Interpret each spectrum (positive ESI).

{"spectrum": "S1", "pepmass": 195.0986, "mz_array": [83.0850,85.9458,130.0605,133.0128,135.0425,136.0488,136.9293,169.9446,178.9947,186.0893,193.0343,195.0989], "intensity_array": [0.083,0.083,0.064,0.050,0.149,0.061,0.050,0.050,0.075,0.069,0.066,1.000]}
Ion C9H16NaO3+, likely [M+Na]+ of C9H16O3; structure open. Retention 216 s.

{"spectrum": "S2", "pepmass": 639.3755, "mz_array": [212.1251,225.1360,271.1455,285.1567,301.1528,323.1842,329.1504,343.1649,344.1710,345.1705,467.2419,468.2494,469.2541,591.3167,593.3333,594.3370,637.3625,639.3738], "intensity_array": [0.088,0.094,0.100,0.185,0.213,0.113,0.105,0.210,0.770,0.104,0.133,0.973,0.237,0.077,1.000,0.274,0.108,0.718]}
Ion C35H51N4O7+, likely [M+H]+ of C35H50N4O7; structure open. Likely class: Tetrapyrroles and derivatives. Retention 217 s.
Annotated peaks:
  639.3738: C35H51N4O7+ (precursor)
  593.3333: C33H45N4O6+ (loss of C2H6O)
  591.3167: C33H43N4O6+ (loss of C2H8O)
  468.2494: C26H34N3O5+
  467.2419: C28H35O6+
  344.1710: C16H26NO7+
  343.1649: C19H23N2O4+
  301.1528: C17H21N2O3+
  271.1455: C21H19+

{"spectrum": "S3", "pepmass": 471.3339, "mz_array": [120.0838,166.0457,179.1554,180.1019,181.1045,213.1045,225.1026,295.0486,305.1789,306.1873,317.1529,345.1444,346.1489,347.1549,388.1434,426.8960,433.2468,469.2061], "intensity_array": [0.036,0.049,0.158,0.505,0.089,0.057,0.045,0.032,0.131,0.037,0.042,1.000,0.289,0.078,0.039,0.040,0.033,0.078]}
Best ion formula, uncertain: C27H43N4O3+. This scan alone may not settle the call. Some main peaks are unassigned, so the spectrum may be mixed. Retention 219 s.

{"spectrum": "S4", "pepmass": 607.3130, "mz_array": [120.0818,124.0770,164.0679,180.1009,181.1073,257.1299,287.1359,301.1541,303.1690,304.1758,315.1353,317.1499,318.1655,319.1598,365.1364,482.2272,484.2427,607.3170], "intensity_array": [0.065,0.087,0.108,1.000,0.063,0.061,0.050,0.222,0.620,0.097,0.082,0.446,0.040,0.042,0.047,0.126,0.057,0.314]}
Ion C33H43N4O7+, likely [M+H]+ of C33H42N4O7; structure open. Likely class: Tetrapyrroles and derivatives. Retention 223 s.
Annotated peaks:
  607.3170: C33H43N4O7+ (precursor)
  484.2427: C26H34N3O6+
  482.2272: C26H32N3O6+
  365.1364: C22H21O5+
  319.1598: C12H23N4O6+
  318.1655: C13H24N3O6+
  317.1499: C17H21N2O4+
  304.1758: C14H26NO6+
  303.1690: C17H23N2O3+
  301.1541: C17H21N2O3+
  257.1299: C20H17+
  180.1009: C10H14NO2+

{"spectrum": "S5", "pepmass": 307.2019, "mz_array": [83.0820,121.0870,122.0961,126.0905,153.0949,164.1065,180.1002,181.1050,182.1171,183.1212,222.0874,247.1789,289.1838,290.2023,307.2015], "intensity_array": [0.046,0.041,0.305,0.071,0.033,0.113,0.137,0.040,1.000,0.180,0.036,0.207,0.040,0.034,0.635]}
Best ion formula, uncertain: C17H27N2O3+. Retention 223 s.
Annotated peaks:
  307.2015: C17H27N2O3+ (precursor)
  247.1789: C15H23N2O+ (loss of C2H4O2)
  182.1171: C10H16NO2+
  180.1002: C10H14NO2+
  164.1065: C10H14NO+
  126.0905: C7H12NO+
  122.0961: C8H12N+

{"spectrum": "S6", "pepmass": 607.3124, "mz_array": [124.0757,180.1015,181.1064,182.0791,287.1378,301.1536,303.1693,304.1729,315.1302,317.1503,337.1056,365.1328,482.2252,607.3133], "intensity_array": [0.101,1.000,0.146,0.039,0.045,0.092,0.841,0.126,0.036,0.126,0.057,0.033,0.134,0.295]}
Ion C33H43N4O7+, likely [M+H]+ of C33H42N4O7; structure open. Likely class: Tetrapyrroles and derivatives. Retention 223 s.
Annotated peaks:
  607.3133: C33H43N4O7+ (precursor)
  482.2252: C26H32N3O6+
  337.1056: C20H17O5+
  303.1693: C17H23N2O3+
  301.1536: C17H21N2O3+
  287.1378: C16H19N2O3+
  180.1015: C10H14NO2+
  124.0757: C7H10NO+

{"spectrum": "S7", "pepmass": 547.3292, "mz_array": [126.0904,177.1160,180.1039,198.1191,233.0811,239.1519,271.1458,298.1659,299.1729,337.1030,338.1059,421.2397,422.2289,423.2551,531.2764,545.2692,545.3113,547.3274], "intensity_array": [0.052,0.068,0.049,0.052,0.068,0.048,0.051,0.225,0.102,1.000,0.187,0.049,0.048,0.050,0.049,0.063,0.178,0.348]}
Best ion formula, uncertain: C32H43N4O4+. This scan alone may not settle the call. Retention 224 s.
Annotated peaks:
  547.3274: C32H43N4O4+ (precursor)
  422.2289: C26H32NO4+
  337.1030: C18H15N3O4+•
  299.1729: C18H23N2O2+
  298.1659: C18H22N2O2+•
  271.1458: C21H19+
  239.1519: C16H19N2+
  126.0904: C7H12NO+

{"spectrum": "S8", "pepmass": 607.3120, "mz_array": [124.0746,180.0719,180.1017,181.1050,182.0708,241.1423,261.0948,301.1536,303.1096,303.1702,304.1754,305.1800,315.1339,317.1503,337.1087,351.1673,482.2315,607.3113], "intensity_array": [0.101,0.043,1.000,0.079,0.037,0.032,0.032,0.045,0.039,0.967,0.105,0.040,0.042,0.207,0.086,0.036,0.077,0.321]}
Ion C33H43N4O7+, likely [M+H]+ of C33H42N4O7; structure open. Likely class: Tetrapyrroles and derivatives. Retention 224 s.
Annotated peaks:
  607.3113: C33H43N4O7+ (precursor)
  482.2315: C31H32NO4+
  315.1339: C17H19N2O4+
  303.1702: C17H23N2O3+
  301.1536: C17H21N2O3+
  180.1017: C10H14NO2+
  124.0746: C7H10NO+

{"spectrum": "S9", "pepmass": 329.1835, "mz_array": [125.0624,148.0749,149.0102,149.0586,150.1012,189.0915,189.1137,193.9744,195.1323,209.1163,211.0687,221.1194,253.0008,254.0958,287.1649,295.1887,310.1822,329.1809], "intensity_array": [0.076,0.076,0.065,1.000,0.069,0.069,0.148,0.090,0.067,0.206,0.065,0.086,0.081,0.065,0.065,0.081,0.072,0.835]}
Ion C17H26N2NaO3+, likely [M+Na]+ of C17H26N2O3; structure open. Another ion of the same compound would help confirm this. Retention 224 s.
Annotated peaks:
  209.1163: C12H17O3+
  189.1137: C12H15NO+•
  189.0915: C12H13O2+
  149.0586: C9H9O2+
  148.0749: C9H10NO+

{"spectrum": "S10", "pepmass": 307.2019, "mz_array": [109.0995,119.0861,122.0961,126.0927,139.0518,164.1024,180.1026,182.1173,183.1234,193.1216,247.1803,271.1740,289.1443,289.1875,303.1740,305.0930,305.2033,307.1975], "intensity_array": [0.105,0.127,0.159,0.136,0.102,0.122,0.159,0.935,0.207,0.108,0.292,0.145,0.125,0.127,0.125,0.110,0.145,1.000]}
Mass differences fit C2H4O2 to 247.1803. Tentative formulas, best first: C17H27N2O3+ 0.72. If right, neutral C17H26N2O3, [M+H]+. Under C17H27N2O3+: assigned ions: 247.1803 C15H23N2O+, 193.1216 C12H17O2+, 182.1173 C10H16NO2+, 180.1026 C10H14NO2+, 122.0961 C8H12N+, 119.0861 C9H11+. Retention 225 s.

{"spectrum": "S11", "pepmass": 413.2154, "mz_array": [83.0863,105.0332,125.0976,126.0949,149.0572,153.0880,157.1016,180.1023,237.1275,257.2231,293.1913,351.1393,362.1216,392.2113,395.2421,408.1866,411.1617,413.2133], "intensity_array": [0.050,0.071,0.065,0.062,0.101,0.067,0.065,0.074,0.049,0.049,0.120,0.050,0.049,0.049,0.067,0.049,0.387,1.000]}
Ion formula C19H34NaO8+; adduct and structure open. Another ion of the same compound would help confirm this. Retention 227 s.

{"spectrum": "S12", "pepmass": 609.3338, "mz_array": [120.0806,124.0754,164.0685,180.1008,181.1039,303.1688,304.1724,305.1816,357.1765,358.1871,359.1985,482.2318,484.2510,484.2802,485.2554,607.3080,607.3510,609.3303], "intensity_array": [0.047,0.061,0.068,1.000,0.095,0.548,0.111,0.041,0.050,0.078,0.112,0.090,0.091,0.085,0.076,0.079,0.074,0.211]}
Best ion formula, uncertain: C33H45N4O7+. Retention 227 s.
Ranked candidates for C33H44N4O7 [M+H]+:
  CCC1=C(C)C(Cc2[nH]c(Cc3[nH]c(CC4NC(=O)C(C)=C4CCO)c(C)c3CCC(=O)O)c(CCC(=O)O)c2C)NC1=O: 0.19
  none of these: 0.81
Annotated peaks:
  609.3303: C33H45N4O7+ (precursor)
  482.2318: C31H32NO4+
  359.1985: C25H27O2+
  357.1765: C15H25N4O6+
  305.1816: C12H25N4O5+
  303.1688: C17H23N2O3+
  180.1008: C10H14NO2+
  124.0754: C7H10NO+
  120.0806: C8H10N+

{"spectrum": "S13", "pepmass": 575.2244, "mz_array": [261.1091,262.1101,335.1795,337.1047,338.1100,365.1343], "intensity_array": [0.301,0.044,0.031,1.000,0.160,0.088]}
Best ion formula, uncertain: C31H36NaO9+. Retention 229 s.
Annotated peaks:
  365.1343: C20H22NaO5+
  261.1091: C13H18NaO4+

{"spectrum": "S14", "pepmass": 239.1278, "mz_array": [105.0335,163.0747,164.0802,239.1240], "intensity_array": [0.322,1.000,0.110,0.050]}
Ion C13H19O4+, likely [M+H]+ of C13H18O4; structure open. Likely class: Benzene and substituted derivatives. This scan alone may not settle the call. Retention 229 s.
Ranked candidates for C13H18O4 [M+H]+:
  1-(2-hydroxypropoxy)propan-2-yl benzoate, CC(O)COCC(C)OC(=O)c1ccccc1: 0.17
  1-(1-hydroxypropan-2-yloxy)propan-2-yl benzoate, CC(CO)OCC(C)OC(=O)c1ccccc1: 0.08
  2-(2-hydroxypropoxy)propyl benzoate, CC(O)COC(C)COC(=O)c1ccccc1: 0.08
  3-(3-hydroxypropoxy)propyl benzoate, O=C(OCCCOCCCO)c1ccccc1: 0.05
  2-(1-hydroxypropan-2-yloxy)propyl benzoate, CC(CO)OC(C)COC(=O)c1ccccc1: 0.04
  none of these: 0.58
Annotated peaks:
  163.0747: C10H11O2+ (loss of C3H8O2)
  105.0335: C7H5O+

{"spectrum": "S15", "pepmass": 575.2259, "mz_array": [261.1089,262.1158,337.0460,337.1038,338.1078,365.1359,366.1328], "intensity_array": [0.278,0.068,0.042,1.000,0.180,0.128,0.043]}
Best ion formula, uncertain: C31H36NaO9+. Retention 230 s.
Annotated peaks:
  261.1089: C13H18NaO4+

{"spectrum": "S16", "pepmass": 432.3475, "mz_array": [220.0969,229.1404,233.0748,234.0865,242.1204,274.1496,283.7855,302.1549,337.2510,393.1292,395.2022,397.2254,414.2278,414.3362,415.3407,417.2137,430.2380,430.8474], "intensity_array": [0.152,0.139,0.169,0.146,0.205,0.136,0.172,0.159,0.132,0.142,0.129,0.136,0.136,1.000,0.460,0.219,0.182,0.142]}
Ion formula C27H46NO3+; adduct and structure open. Some main peaks are unassigned, so the spectrum may be mixed. Retention 231 s.

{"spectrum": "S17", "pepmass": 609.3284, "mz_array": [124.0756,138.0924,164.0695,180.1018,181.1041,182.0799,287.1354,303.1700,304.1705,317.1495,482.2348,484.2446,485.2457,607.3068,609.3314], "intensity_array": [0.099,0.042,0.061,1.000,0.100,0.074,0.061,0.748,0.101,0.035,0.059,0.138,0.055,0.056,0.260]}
Ion C33H45N4O7+, likely [M+H]+ of C33H44N4O7; structure open. Likely class: Tetrapyrroles and derivatives. Retention 232 s.
Ranked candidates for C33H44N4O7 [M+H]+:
  CCC1=C(C)C(Cc2[nH]c(Cc3[nH]c(CC4NC(=O)C(C)=C4CCO)c(C)c3CCC(=O)O)c(CCC(=O)O)c2C)NC1=O: 0.30
  CC=C1C(=O)NC(Cc2[nH]c(Cc3[nH]c(=CC4NC(=O)C(C)C4CC)c(=CO)c3CCC(=O)O)c(CCC(=O)O)c2C)C1C: 0.04
  CCC1C(=O)NC(Cc2[nH]c(Cc3[nH]c(C=C4NC(=O)C(C)C4CC)c(C)c3CCC(=O)O)c(CCC(=O)O)c2C)C1=CO: 0.04
  none of these: 0.62
Annotated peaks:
  609.3314: C33H45N4O7+ (precursor)
  303.1700: C17H23N2O3+
  182.0799: C9H12NO3+
  180.1018: C10H14NO2+
  164.0695: C9H10NO2+
  124.0756: C7H10NO+

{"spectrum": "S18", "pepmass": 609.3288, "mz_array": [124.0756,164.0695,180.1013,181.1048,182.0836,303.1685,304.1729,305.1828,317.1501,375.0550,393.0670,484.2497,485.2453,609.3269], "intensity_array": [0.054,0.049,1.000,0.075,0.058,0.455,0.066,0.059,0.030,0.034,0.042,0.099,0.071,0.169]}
Ion C33H45N4O7+, likely [M+H]+ of C33H44N4O7; structure open. Likely class: Tetrapyrroles and derivatives. Retention 233 s.
Ranked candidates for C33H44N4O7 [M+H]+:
  CCC1=C(C)C(Cc2[nH]c(Cc3[nH]c(CC4NC(=O)C(C)=C4CCO)c(C)c3CCC(=O)O)c(CCC(=O)O)c2C)NC1=O: 0.30
  CC=C1C(=O)NC(Cc2[nH]c(Cc3[nH]c(=CC4NC(=O)C(C)C4CC)c(=CO)c3CCC(=O)O)c(CCC(=O)O)c2C)C1C: 0.04
  CCC1C(=O)NC(Cc2[nH]c(Cc3[nH]c(C=C4NC(=O)C(C)C4CC)c(C)c3CCC(=O)O)c(CCC(=O)O)c2C)C1=CO: 0.04
  none of these: 0.62
Annotated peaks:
  609.3269: C33H45N4O7+ (precursor)
  485.2453: C30H33N2O4+
  484.2497: C31H34NO4+
  303.1685: C17H23N2O3+
  180.1013: C10H14NO2+
  164.0695: C9H10NO2+
  124.0756: C7H10NO+

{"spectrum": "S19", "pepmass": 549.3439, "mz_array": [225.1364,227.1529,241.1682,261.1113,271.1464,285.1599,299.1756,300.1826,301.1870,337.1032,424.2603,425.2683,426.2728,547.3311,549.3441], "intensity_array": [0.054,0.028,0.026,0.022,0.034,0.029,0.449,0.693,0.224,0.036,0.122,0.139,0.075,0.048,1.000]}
Ion C32H45N4O4+, likely [M+H]+ of C32H44N4O4; structure open. Likely class: Tetrapyrroles and derivatives. This scan alone may not settle the call. Retention 235 s.
Annotated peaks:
  549.3441: C32H45N4O4+ (precursor)
  426.2728: C25H36N3O3+
  425.2683: C27H37O4+
  300.1826: C18H24N2O2+•
  299.1756: C18H23N2O2+
  285.1599: C17H21N2O2+
  271.1464: C21H19+
  227.1529: C15H19N2+
  225.1364: C15H17N2+

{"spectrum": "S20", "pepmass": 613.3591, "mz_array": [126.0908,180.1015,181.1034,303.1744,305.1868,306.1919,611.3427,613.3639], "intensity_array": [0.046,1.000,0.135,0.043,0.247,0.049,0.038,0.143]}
Best ion formula, uncertain: C33H49N4O7+. Likely class: Tetrapyrroles and derivatives. Retention 236 s.
Annotated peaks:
  613.3639: C33H49N4O7+ (precursor)
  303.1744: C22H23O+
  180.1015: C10H14NO2+
  126.0908: C7H12NO+

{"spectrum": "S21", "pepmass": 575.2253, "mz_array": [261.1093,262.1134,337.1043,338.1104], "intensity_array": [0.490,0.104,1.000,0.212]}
Best ion formula, uncertain: C31H36NaO9+. Retention 238 s.
Annotated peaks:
  261.1093: C13H18NaO4+

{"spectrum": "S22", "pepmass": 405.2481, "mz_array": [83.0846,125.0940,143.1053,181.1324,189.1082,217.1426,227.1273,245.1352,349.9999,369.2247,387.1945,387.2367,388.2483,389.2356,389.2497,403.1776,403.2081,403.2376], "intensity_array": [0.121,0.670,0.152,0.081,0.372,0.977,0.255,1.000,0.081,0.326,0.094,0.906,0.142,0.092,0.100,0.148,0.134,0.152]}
Ion formula C20H37O8+; adduct and structure open. This scan alone may not settle the call. Retention 240 s.
Annotated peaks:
  387.2367: C20H35O7+ (loss of H2O)
  369.2247: C20H33O6+ (loss of 2 H2O)
  227.1273: C12H19O4+
  217.1426: C11H21O4+
  143.1053: C8H15O2+
  83.0846: C6H11+

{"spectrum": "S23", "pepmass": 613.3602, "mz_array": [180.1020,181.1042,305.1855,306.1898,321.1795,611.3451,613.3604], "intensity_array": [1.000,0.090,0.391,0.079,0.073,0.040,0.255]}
Ion C33H49N4O7+, likely [M+H]+ of C33H48N4O7; structure open. Likely class: Tetrapyrroles and derivatives. Retention 241 s.
Annotated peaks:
  613.3604: C33H49N4O7+ (precursor)
  321.1795: C17H25N2O4+
  305.1855: C17H25N2O3+
  180.1020: C10H14NO2+

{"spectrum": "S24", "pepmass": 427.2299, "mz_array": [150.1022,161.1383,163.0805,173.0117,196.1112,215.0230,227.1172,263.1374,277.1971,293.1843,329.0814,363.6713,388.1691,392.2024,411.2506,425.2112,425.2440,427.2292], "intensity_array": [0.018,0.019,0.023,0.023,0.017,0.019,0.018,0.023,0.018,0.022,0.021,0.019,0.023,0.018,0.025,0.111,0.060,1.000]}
Ion formula C20H36NaO8+; adduct and structure open. Another ion of the same compound would help confirm this. Retention 243 s.

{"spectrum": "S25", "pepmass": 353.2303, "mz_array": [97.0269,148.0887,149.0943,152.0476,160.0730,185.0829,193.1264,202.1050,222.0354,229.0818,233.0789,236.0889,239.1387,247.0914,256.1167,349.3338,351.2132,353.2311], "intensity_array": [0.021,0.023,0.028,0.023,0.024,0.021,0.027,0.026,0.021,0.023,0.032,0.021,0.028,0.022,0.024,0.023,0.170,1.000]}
Best ion formula, uncertain: C20H33O5+. This scan alone may not settle the call. Retention 243 s.

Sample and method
Organism: Homo sapiens
Acquired on: maXis
Preparation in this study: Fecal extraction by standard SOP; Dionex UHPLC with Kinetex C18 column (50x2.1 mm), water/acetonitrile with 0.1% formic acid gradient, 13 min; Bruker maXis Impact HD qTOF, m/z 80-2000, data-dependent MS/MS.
Material: feces
Study: Danone fermentation study
Repository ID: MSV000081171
